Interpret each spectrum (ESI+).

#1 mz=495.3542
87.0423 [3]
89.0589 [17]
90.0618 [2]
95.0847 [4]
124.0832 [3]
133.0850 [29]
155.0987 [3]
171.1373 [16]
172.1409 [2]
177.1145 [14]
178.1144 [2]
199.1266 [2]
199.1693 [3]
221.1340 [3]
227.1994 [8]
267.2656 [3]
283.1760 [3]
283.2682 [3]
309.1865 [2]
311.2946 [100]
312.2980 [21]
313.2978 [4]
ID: Best ion formula, uncertain: C24H52N2O6P+. This scan alone may not settle the call. Retention 478 s.
Peak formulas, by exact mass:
- m/z 311.2946 C20H39O2+
- m/z 227.1994 C14H27O2+
- m/z 171.1373 C10H19O2+
- m/z 95.0847 C7H11+

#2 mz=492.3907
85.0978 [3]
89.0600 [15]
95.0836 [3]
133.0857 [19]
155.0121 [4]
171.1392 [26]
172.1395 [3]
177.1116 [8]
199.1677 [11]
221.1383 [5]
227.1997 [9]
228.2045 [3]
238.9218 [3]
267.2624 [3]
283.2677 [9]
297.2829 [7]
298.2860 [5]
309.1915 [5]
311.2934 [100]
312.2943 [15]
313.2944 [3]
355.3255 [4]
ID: Ion C26H54NO7+, likely [M+NH4]+ of C26H50O7; structure open. This scan alone may not settle the call. Retention 479 s.
Peak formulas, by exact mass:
- m/z 311.2934 C20H39O2+
- m/z 309.1915 C14H29O7+
- m/z 227.1997 C14H27O2+
- m/z 199.1677 C12H23O2+
Candidates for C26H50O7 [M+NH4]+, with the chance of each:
- 2-[2-[2-(2-octadecanoyloxyethoxy)ethoxy]ethoxy]acetic acid, CCCCCCCCCCCCCCCCCC(=O)OCCOCCOCCOCC(=O)O, p=0.32
- something else, p=0.68

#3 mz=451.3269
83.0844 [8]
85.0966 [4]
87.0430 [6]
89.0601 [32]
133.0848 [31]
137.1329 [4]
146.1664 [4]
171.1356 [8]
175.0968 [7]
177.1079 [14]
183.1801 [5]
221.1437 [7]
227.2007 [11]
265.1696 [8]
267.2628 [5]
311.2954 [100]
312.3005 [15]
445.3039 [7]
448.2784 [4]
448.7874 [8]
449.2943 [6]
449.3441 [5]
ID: Low-mass fragments fit 89.0601 C4H9O2+, 87.0430 C4H7O2+, 83.0844 C6H11+. Candidate ion formulas, none certain: C23H47O8+ (54% of fragment height). Retention 482 s.

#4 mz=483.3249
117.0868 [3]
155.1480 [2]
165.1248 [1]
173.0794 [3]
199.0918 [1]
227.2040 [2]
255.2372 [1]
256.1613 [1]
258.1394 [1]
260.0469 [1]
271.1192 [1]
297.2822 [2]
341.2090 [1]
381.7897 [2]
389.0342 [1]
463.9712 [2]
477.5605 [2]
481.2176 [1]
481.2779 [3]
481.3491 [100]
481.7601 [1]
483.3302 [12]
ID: Best ion formula, uncertain: C26H47N2O4S+. This ion alone may not settle the call. Some main peaks are unassigned, so the spectrum may be mixed. Retention 472 s.

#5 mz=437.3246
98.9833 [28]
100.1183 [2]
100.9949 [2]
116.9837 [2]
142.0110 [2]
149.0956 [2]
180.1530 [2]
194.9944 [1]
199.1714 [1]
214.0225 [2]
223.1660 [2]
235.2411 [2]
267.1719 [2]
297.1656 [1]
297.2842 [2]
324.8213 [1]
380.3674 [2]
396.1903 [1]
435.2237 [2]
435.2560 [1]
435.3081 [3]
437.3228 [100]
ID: Best ion formula, uncertain: C24H46NaO5+. This ion alone may not settle the call. Retention 470 s.
Peak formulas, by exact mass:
- m/z 437.3228 C24H46NaO5+ (precursor)
- m/z 297.1656 C14H26NaO5+
- m/z 235.2411 C17H31+
- m/z 223.1660 C12H24NaO2+
- m/z 149.0956 C10H13O+

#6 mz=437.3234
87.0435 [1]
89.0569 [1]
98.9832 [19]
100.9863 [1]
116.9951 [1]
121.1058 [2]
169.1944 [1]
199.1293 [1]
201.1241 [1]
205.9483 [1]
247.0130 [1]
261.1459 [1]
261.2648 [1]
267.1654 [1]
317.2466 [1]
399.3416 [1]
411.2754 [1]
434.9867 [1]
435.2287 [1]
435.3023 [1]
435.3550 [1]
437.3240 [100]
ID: Best ion formula, uncertain: C24H46NaO5+. This ion alone may not settle the call. Retention 470 s.
Peak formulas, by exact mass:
- m/z 437.3240 C24H46NaO5+ (precursor)
- m/z 317.2466 C21H33O2+

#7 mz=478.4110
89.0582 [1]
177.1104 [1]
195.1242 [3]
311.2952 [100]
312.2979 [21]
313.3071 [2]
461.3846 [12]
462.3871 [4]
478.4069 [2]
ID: Ion formula C26H56NO6+; adduct and structure open. Some main peaks are unassigned, so the spectrum may be mixed. Retention 494 s.

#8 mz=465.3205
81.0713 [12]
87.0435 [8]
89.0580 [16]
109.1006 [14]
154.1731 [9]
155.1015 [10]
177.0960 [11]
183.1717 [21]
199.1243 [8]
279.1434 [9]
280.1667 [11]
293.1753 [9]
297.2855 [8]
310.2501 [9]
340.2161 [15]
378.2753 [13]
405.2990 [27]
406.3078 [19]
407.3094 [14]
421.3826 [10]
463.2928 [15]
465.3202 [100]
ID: Best ion formula, uncertain: C27H45O6+. Retention 468 s.

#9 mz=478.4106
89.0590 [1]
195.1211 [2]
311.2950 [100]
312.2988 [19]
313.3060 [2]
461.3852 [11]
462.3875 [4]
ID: Ion formula C26H56NO6+; adduct and structure open. Some main peaks are unassigned, so the spectrum may be mixed. Retention 495 s.

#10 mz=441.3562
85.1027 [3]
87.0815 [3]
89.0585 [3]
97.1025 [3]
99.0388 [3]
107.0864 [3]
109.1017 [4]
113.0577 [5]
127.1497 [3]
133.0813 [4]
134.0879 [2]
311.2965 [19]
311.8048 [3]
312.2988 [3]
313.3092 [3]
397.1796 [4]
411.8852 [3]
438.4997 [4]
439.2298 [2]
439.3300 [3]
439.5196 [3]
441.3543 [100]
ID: Low-mass fragments fit 109.1017 C8H13+, 89.0585 C4H9O2+. Retention 482 s.

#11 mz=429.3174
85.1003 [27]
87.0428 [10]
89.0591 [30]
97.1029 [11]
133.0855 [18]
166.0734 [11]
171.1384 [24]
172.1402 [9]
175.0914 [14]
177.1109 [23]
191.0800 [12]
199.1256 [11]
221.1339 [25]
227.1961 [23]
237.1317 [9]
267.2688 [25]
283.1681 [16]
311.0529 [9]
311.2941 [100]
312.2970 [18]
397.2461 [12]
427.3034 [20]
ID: Low-mass fragments fit 171.1384 C10H19O2+, 89.0591 C4H9O2+, 85.1003 C6H13+. Retention 483 s.

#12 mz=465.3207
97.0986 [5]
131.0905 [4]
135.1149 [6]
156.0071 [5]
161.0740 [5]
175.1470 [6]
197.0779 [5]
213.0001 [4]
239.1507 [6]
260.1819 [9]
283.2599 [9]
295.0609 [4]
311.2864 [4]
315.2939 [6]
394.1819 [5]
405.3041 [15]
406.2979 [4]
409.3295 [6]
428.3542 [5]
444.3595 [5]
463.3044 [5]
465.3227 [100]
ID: No confident match or formula. Retention 470 s.

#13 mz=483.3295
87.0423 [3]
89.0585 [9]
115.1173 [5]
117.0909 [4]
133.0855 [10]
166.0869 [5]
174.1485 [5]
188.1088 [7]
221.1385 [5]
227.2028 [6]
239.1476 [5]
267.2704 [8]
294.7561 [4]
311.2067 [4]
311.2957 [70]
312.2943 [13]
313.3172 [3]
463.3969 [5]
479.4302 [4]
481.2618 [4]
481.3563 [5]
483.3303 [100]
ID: Best ion formula, uncertain: C25H48NaO7+. This ion alone may not settle the call. Retention 483 s.
Peak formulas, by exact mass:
- m/z 483.3303 C25H48NaO7+ (precursor)
- m/z 311.2957 C20H39O2+
- m/z 311.2067 C14H31O7+
- m/z 239.1476 C10H23O6+
- m/z 117.0909 C6H13O2+

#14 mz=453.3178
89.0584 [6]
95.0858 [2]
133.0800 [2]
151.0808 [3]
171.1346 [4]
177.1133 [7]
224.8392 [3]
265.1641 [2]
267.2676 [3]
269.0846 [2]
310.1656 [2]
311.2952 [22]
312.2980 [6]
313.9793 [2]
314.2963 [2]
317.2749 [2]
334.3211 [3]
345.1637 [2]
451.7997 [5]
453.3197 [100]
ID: Best ion formula, uncertain: C26H45O6+. This scan alone may not settle the call. Retention 485 s.

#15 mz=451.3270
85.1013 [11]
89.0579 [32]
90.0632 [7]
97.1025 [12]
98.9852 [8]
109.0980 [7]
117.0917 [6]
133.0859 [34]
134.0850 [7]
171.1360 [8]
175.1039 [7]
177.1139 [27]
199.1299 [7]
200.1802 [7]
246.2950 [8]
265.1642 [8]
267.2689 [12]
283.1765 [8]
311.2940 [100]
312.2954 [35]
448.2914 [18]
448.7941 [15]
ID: Low-mass fragments fit 117.0917 C6H13O2+, 85.1013 C6H13+. Retention 484 s.

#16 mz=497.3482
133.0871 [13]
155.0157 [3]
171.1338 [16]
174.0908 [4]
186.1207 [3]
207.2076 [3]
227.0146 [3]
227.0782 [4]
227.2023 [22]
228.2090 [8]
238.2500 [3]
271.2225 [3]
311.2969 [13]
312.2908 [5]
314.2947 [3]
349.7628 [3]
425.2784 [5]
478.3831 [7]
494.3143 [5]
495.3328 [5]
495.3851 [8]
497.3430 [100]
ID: Best ion formula, uncertain: C28H49O7+. This scan alone may not settle the call. Retention 477 s.

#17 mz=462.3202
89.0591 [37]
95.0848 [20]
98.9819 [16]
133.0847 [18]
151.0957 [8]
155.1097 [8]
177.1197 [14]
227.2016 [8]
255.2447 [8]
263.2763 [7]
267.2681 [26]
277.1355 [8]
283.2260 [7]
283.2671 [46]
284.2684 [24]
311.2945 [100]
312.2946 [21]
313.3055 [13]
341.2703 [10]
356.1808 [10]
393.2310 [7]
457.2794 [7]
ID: Best ion formula, uncertain: C27H44NO5+. Retention 482 s.
Peak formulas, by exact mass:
- m/z 341.2703 C23H35NO+•
- m/z 311.2945 C20H39O2+
- m/z 283.2260 C17H31O3+
- m/z 267.2681 C18H35O+
- m/z 151.0957 C6H15O4+
- m/z 95.0848 C7H11+
Candidates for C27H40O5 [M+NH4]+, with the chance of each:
- CC1CCC2(OC1)OC1CC3C4CCC5CC(O)CCC5(C)C4C(=O)C(=O)C3(C)C1C2C, p=0.14
- Kammogenin, CC1CCC2(OC1)OC1CC3C4CC=C5CC(O)C(O)CC5(C)C4CC(=O)C3(C)C1C2C, p=0.13
- CC1COC2(OC3CC4C5CCC6CC(O)CCC6(C)C5CC(=O)C4(C)C3C2C)C(=O)C1, p=0.10
- Nummularogenin, CC1CCC2(OC1)OC1CC3C4CCC5CC(O)C(=O)CC5(C)C4CC(=O)C3(C)C1C2C, p=0.05
- something else, p=0.58

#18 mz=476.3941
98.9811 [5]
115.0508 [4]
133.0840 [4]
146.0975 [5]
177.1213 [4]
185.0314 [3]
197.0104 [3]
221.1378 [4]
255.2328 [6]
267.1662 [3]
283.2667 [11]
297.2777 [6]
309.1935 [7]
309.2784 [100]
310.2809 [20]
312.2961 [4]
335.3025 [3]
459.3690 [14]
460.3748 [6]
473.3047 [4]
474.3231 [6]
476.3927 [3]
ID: Ion formula C26H54NO6+; adduct and structure open. Some main peaks are unassigned, so the spectrum may be mixed. Retention 470 s.

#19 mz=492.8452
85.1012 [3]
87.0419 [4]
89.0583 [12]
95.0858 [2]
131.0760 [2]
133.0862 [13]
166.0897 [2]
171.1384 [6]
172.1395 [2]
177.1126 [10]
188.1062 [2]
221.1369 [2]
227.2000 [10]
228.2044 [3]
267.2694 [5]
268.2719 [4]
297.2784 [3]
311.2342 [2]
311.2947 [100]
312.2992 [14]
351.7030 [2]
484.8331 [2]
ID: Low-mass fragments fit 171.1384 C10H19O2+. Retention 479 s.

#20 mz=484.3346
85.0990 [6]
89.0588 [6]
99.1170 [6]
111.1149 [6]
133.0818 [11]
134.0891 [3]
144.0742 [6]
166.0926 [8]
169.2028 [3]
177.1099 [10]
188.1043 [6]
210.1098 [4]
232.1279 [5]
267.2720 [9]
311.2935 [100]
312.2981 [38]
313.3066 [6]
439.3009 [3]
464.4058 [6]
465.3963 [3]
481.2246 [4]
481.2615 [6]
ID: Low-mass fragments fit 99.1170 C7H15+, 89.0588 C4H9O2+. Retention 482 s.

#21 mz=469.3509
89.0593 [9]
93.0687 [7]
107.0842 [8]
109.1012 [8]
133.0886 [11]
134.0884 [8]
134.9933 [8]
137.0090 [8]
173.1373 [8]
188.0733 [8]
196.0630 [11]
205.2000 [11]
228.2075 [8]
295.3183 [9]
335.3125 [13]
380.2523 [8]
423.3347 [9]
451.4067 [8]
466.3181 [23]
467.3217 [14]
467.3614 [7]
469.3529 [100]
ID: Low-mass fragments fit 109.1012 C8H13+, 89.0593 C4H9O2+. Retention 473 s.

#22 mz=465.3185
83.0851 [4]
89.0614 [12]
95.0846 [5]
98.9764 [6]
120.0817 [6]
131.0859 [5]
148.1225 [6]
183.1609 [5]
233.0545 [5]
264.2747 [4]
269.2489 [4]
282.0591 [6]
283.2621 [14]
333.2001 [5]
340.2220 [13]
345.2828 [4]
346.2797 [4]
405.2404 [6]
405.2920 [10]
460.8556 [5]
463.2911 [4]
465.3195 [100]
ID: Low-mass fragments fit 131.0859 C10H11+, 95.0846 C7H11+, 83.0851 C6H11+. Retention 469 s.

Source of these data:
Organism or sample type: Homo sapiens
MS platform: maXis
Study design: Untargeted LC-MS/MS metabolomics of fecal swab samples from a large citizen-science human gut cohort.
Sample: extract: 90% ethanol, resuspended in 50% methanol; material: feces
Project: AmericanGut3K dataset
Repository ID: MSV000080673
